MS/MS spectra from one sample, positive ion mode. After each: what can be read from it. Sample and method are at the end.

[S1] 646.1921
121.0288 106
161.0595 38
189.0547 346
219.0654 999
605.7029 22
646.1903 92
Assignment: No confident formula. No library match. Retention 258 s.

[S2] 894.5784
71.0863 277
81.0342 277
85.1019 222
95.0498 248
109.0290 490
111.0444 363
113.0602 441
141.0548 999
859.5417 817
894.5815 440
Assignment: Fragments with one fitting formula: 141.0548 C7H9O3+, 113.0602 C6H9O2+, 111.0444 C6H7O2+, 109.0290 C6H5O2+, 95.0498 C6H7O+. No confident formula. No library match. Retention 405 s.

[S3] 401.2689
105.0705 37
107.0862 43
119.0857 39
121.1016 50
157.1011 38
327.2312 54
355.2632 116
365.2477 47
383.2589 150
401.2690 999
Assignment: Fragments with one fitting formula: 121.1016 C9H13+, 119.0857 C9H11+, 107.0862 C8H11+, 105.0705 C8H9+. No confident formula. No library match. Retention 181 s.

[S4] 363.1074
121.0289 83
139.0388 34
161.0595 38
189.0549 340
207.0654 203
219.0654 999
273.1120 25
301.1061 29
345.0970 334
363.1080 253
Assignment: No confident formula. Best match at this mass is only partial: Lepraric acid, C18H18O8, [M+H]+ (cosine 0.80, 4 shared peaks). Retention 178 s.

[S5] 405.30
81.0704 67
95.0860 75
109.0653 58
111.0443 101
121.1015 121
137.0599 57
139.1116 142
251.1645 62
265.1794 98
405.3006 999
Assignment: Fragments with one fitting formula: 121.1015 C9H13+, 111.0443 C6H7O2+, 109.0653 C7H9O+, 95.0860 C7H11+, 81.0704 C6H9+. No confident formula. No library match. Retention 189 s.

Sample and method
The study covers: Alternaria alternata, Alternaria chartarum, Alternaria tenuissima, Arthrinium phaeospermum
Acquired on: Q Exactive Plus
Preparation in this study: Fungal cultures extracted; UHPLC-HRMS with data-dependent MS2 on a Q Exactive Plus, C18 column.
This injection: method: UHPLC-HRMS ddMS2 C18 Q Exactive Plus
Dataset: environmental fungi dataset 01
Repository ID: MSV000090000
